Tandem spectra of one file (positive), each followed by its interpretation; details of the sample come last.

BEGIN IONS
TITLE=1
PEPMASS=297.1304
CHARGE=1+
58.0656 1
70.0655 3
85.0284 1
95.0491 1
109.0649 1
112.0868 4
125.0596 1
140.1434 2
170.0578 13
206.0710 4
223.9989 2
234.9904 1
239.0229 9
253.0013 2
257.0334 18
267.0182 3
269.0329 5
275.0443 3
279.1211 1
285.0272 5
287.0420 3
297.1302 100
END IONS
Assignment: Small ions: 112.0868 C5H10N3+, 109.0649 C7H9O+, 85.0284 C4H5O2+, 70.0655 C4H8N+, 58.0656 C3H8N+. Retention time: 51 s.

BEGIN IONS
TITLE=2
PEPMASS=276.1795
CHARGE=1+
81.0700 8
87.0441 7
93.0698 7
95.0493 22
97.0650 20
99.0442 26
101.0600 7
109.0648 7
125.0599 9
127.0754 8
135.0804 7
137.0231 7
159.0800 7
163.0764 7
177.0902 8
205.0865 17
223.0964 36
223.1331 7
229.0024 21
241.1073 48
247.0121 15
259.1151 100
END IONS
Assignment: Ion formula probably C13H26NO5+. Another ion of the same compound would help confirm this. Much of the strong signal is not assigned to this ion. Retention time: 43 s.

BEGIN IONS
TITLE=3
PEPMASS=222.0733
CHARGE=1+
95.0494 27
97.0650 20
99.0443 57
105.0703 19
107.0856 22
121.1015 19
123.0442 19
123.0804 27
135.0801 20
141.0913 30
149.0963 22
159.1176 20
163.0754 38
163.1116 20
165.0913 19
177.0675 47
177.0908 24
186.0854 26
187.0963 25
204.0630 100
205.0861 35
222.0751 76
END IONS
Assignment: Ion C9H13NNaO4+, likely [M+Na]+ of C9H13NO4; structure open. This scan alone may not settle the call. Retention time: 47 s.
Peak assignments: 95.0494 = C6H7O+ | 97.0650 = C6H9O+ | 99.0443 = C5H7O2+ | 105.0703 = C8H9+ | 107.0856 = C8H11+ | 123.0442 = C7H7O2+ (C2H6NNaO2 lost) | 141.0913 = C8H13O2+ (CNNaO2 lost) | 204.0630 = C9H11NNaO3+ (H2O lost) | 222.0751 = C9H13NNaO4+ precursor

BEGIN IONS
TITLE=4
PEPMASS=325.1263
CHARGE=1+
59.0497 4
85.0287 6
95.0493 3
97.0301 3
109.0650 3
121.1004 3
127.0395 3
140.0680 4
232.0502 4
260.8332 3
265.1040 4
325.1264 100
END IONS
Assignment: Ion formula probably C14H22NaO7+. This scan alone may not settle the call. Retention time: 50 s.
Peak assignments: 59.0497 = C3H7O+ | 85.0287 = C4H5O2+ | 95.0493 = C6H7O+ | 109.0650 = C7H9O+ | 127.0395 = C6H7O3+ | 265.1040 = C12H18NaO5+ (C2H4O2 lost) | 325.1264 = C14H22NaO7+ precursor

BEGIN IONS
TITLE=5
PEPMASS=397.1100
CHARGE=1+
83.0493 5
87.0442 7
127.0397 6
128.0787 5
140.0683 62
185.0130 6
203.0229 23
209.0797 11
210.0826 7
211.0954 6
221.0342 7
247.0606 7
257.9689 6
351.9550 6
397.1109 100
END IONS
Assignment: Composition C16H22NaO10+; not identified further. This scan alone may not settle the call. Retention time: 45 s.

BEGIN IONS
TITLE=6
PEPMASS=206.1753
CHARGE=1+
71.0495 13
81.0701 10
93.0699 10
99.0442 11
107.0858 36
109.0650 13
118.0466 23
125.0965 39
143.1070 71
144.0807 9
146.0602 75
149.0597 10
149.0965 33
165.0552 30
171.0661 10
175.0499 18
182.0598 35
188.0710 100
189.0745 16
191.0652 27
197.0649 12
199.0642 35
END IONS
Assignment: Ion C10H24NO3+, likely [M+NH4]+ of C10H20O3; structure open. Much of the strong signal is not assigned to this ion. Retention time: 52 s.

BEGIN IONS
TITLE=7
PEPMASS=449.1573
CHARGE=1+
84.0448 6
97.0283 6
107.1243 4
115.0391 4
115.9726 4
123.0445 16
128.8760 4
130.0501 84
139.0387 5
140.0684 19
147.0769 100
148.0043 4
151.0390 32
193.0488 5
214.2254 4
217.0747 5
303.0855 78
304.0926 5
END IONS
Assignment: Ion C21H25N2O9+, likely [M+H]+ of C21H24N2O9; structure open. Retention time: 50 s.
Peak assignments: 84.0448 = C4H6NO+ | 97.0283 = C5H5O2+ | 123.0445 = C7H7O2+ | 130.0501 = C5H8NO3+ | 139.0387 = C7H7O3+ | 147.0769 = C5H11N2O3+ | 151.0390 = C8H7O3+ | 193.0488 = C10H9O4+ | 303.0855 = C16H15O6+
Structure candidates for C21H24N2O9 [M+H]+, most likely first: NC(=O)CCC(NCc1c(O)cc(O)c2c1OC(c1ccc(O)c(O)c1)C(O)C2)C(=O)O (in silico): 0.15 | not listed: 0.85

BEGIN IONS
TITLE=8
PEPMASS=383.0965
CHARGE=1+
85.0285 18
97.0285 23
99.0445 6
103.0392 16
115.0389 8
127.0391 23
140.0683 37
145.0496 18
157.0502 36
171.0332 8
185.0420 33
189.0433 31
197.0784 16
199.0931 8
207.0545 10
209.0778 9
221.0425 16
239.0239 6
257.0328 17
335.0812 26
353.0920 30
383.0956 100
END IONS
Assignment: Ion C15H20NaO10+, likely [M+Na]+ of C15H20O10; structure open. Retention time: 47 s.
Peak assignments: 85.0285 = C4H5O2+ | 97.0285 = C5H5O2+ | 99.0445 = C5H7O2+ | 103.0392 = C4H7O3+ | 115.0389 = C5H7O3+ | 127.0391 = C6H7O3+ | 145.0496 = C6H9O4+ | 157.0502 = C7H9O4+ | 185.0420 = C6H10NaO5+ | 197.0784 = C8H14NaO4+ | 199.0931 = C8H16NaO4+ | 209.0778 = C9H14NaO4+ | 221.0425 = C9H10NaO5+ | 383.0956 = C15H20NaO10+ precursor

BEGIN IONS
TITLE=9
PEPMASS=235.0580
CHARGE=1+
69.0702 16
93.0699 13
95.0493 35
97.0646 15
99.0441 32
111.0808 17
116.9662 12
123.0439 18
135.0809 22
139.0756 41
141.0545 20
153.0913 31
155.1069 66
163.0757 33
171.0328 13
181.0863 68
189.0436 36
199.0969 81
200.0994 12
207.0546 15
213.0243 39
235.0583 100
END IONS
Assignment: Ion formula probably C10H12NaO5+. Another ion of the same compound would help confirm this. Retention time: 45 s.

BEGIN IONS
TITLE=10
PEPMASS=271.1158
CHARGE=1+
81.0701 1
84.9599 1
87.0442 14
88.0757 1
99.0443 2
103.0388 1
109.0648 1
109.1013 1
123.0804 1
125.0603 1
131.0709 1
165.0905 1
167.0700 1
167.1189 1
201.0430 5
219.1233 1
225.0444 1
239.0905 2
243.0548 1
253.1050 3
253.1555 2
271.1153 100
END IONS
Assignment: Ion C11H20NaO6+, likely [M+Na]+ of C11H20O6; structure open. This scan alone may not settle the call. Retention time: 48 s.
Peak assignments: 81.0701 = C6H9+ | 87.0442 = C4H7O2+ | 99.0443 = C5H7O2+ | 103.0388 = C4H7O3+ | 109.0648 = C7H9O+ | 109.1013 = C8H13+ | 125.0603 = C7H9O2+ | 131.0709 = C6H11O3+ | 165.0905 = C10H13O2+ | 167.0700 = C9H11O3+ | 219.1233 = C10H19O5+ (CHNaO lost) | 253.1050 = C11H18NaO5+ (H2O lost) | 271.1153 = C11H20NaO6+ precursor

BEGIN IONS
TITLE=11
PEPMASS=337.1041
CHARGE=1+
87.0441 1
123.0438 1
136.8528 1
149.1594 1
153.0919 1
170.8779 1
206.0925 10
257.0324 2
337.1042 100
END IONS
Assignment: Ion formula probably C18H18NaO5+. This scan alone may not settle the call. Retention time: 47 s.

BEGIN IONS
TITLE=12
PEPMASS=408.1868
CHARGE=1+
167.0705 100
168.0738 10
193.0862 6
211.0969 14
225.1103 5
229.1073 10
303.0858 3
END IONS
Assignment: [M+NH4]+ of C17H26O10; a weak lead is COc1cc(CC(O)CO)cc(OC)c1OC1OC(CO)C(O)C(O)C1O or something close to it. Retention time: 49 s.
Peak assignments: 167.0705 = C9H11O3+ | 193.0862 = C11H13O3+ | 211.0969 = C11H15O4+ | 229.1073 = C11H17O5+
Structure candidates for C17H26O10 [M+NH4]+, most likely first: COc1cc(CC(O)CO)cc(OC)c1OC1OC(CO)C(O)C(O)C1O: 0.53 | Todatriol glucoside, COc1cc(CC(O)COC2OC(CO)C(O)C(O)C2O)cc(O)c1OC: 0.10 | COc1cc(CC(O)COC2OC(CO)C(O)C(O)C2O)cc(OC)c1O: 0.06 | not listed: 0.31

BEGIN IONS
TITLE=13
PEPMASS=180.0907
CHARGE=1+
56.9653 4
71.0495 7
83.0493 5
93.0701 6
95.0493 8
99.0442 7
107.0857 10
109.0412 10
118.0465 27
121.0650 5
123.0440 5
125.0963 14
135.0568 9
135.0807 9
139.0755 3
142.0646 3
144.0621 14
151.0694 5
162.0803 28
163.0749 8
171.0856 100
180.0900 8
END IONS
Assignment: Neutral losses: H2O to 162.0803. Small ions: 107.0857 C8H11+, 71.0495 C4H7O+. Retention time: 51 s.

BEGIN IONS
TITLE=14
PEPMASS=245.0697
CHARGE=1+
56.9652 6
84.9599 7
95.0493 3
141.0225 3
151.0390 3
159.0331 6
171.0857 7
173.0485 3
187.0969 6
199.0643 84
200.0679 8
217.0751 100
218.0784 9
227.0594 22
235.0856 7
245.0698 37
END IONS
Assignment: Likely metal adduct ion. Retention time: 52 s.

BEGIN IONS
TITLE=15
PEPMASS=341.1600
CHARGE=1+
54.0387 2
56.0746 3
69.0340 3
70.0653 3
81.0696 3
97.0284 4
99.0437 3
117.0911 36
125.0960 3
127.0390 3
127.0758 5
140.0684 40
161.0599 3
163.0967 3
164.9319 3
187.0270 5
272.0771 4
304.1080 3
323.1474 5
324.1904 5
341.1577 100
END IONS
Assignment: Small ions: 127.0758 C7H11O2+, 127.0390 C6H7O3+, 81.0696 C6H9+, 70.0653 C4H8N+, 69.0340 C4H5O+. Retention time: 44 s.

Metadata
Source: Homo sapiens
Acquired on: Q Exactive
Run details: material: oral cavity swab; method: C18 reverse phase, positive ESI, Q Exactive; extract: ethanol-water (9:1); time: day 3
